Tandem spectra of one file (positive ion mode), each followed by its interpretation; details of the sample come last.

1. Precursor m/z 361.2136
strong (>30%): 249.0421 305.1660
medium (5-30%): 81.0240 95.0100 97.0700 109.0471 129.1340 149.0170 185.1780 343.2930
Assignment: Best ion formula, uncertain: C23H30NaO2+. Another ion of the same compound would help confirm this. tR 1205 s.

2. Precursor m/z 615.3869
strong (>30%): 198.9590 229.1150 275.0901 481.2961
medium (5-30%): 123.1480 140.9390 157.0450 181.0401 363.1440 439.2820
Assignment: Best ion formula, uncertain: C34H56NaO8+. Another ion of the same compound would help confirm this. tR 1206 s.

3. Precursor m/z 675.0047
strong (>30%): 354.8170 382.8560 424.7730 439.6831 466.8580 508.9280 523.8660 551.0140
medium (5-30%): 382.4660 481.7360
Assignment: Reads as inorganic or metal-containing ion. Confidence 0.65. tR 1206 s.

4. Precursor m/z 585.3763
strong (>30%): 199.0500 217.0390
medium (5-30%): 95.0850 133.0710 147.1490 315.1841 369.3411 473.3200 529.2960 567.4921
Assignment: Best ion formula, uncertain: C33H54NaO7+. Another ion of the same compound would help confirm this. tR 1206 s.

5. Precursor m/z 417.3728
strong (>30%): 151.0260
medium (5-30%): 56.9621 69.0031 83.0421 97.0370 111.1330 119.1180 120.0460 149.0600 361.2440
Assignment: Unknown. tR 1206 s.

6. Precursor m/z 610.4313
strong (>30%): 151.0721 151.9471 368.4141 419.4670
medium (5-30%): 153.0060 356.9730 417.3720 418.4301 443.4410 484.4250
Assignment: Best ion formula, uncertain: C34H60NO8+. Some main peaks are unassigned, so the spectrum may be mixed. tR 1206 s.

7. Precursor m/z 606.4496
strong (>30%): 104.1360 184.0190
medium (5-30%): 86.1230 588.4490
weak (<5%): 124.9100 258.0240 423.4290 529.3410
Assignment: Best ion formula, uncertain: C32H65NO7P+. A better scan would help confirm this. Some main peaks are unassigned, so the spectrum may be mixed. tR 1206 s.

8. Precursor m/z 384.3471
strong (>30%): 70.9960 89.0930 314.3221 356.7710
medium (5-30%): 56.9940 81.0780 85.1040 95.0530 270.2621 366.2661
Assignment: Best ion formula, uncertain: C23H46NO3+. Some main peaks are unassigned, so the spectrum may be mixed. tR 1207 s.

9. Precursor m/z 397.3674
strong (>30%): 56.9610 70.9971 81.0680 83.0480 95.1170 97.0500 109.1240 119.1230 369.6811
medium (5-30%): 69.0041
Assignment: No confident match or formula. tR 1207 s.

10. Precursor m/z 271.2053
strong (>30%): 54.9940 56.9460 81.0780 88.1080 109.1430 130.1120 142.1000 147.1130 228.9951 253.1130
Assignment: No confident match or formula. tR 1207 s.

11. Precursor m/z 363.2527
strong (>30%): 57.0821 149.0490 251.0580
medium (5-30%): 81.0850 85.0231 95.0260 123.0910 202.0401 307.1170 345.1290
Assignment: Best ion formula, uncertain: C22H35O4+. A better scan would help confirm this. tR 1209 s.

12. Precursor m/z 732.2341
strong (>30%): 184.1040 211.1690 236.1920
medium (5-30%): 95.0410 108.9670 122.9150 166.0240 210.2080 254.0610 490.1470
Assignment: Unassigned. tR 1209 s.

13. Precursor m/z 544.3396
strong (>30%): 104.1440 184.0760 [C12H10NO+]
medium (5-30%): 442.3740 443.2980 485.3101 526.3981
weak (<5%): 85.9810 125.0460 442.0430 488.4120
Assignment: Likely formula C28H50NO7P ([M+H]+, ion C28H51NO7P+). Class: Glycerophospholipids. Confidence 0.82. tR 1210 s.

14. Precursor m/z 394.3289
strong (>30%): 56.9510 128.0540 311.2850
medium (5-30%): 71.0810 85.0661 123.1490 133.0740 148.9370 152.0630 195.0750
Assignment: Best ion formula, uncertain: C22H45NNaO3+. Another ion of the same compound would help confirm this. tR 1211 s.

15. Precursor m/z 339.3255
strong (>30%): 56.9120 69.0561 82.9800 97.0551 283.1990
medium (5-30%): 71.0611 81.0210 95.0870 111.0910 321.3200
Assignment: No annotation. tR 1213 s.

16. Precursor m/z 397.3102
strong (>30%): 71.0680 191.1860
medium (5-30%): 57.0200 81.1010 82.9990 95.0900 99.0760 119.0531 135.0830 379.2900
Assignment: No annotation. tR 1213 s.

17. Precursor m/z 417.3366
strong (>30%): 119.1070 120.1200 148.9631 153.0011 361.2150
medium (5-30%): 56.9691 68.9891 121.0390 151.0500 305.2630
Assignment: Best ion formula, uncertain: C27H45O3+. Some main peaks are unassigned, so the spectrum may be mixed. tR 1214 s.

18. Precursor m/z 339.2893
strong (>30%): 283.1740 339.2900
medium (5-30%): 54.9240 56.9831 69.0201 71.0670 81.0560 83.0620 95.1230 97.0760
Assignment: Unassigned. tR 1214 s.

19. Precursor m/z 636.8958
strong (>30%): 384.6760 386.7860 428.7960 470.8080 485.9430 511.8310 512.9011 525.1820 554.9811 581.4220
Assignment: Reads as inorganic or metal-containing ion. Confidence 0.65. tR 1214 s.

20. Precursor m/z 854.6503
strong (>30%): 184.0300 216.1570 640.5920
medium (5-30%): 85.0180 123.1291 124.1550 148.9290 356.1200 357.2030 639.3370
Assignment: Best ion formula, uncertain: C52H88NO8+. Another ion of the same compound would help confirm this. tR 1215 s.

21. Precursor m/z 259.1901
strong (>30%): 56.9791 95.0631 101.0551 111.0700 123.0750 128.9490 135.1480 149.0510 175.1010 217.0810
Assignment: Unassigned. tR 1215 s.

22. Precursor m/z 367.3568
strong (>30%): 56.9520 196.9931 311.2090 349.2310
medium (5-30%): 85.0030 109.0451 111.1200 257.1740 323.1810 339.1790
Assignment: Best ion formula, uncertain: C24H47O2+. tR 1215 s.

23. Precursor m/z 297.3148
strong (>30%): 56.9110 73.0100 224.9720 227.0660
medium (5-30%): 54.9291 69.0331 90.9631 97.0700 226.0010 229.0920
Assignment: No confident match or formula. tR 1216 s.

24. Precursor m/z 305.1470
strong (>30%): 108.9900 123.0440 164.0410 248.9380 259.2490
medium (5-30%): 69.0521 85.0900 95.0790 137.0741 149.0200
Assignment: Best ion formula, uncertain: C14H22N2NaO4+. Another ion of the same compound would help confirm this. Some main peaks are unassigned, so the spectrum may be mixed. tR 1216 s.

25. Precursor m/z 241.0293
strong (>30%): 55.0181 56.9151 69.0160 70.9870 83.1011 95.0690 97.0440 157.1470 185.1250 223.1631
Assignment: No annotation. tR 1217 s.

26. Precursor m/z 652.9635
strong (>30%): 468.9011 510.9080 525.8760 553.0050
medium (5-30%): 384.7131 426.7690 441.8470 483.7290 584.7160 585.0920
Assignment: Reads as inorganic or metal-containing ion. Confidence 0.65. tR 1217 s.

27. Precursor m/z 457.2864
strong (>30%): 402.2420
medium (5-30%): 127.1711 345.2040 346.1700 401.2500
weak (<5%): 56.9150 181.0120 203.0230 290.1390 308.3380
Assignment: Best ion formula, uncertain: C28H42O3P+. A better scan would help confirm this. Some main peaks are unassigned, so the spectrum may be mixed. tR 1217 s.

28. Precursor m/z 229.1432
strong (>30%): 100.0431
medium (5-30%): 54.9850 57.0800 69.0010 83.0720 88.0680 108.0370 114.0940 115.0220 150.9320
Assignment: Best ion formula, uncertain: C12H21O4+. Another ion of the same compound would help confirm this. Some main peaks are unassigned, so the spectrum may be mixed. tR 1217 s.

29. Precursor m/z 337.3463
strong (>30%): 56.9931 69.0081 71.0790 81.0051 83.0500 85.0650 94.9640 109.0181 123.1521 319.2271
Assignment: Best ion formula, uncertain: C23H45O+. A better scan would help confirm this. tR 1218 s.

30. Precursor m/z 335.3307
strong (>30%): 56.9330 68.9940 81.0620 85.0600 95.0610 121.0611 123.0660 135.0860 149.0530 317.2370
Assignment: Unknown. tR 1218 s.

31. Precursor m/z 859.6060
strong (>30%): 442.3180 [C30H43NaO+•] 443.3741
medium (5-30%): 184.0511 [C12H8O2+•] 310.0280 441.2050 [C29H29O4+] 441.9380 535.1380
weak (<5%): 310.3661 442.9340 449.4520
Assignment: Best ion formula, uncertain: C52H84NaO8+. Confidence 0.79. tR 1218 s.

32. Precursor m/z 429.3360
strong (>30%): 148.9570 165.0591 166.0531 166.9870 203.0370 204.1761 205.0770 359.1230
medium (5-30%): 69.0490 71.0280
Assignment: Not annotated. tR 1218 s.

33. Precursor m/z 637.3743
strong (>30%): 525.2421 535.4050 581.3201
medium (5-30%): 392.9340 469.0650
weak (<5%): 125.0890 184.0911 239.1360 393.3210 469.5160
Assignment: Best ion formula, uncertain: C39H49N4O4+. tR 1218 s.

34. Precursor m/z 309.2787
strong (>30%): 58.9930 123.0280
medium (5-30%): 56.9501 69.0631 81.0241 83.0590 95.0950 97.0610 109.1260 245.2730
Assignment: Best ion formula, uncertain: C20H37O2+. Some main peaks are unassigned, so the spectrum may be mixed. tR 1218 s.

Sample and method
Sample origin: Homo sapiens
Acquired on: Orbitrap Eclipse
Method: MS/MS in quadrupole linear ion trap
Material: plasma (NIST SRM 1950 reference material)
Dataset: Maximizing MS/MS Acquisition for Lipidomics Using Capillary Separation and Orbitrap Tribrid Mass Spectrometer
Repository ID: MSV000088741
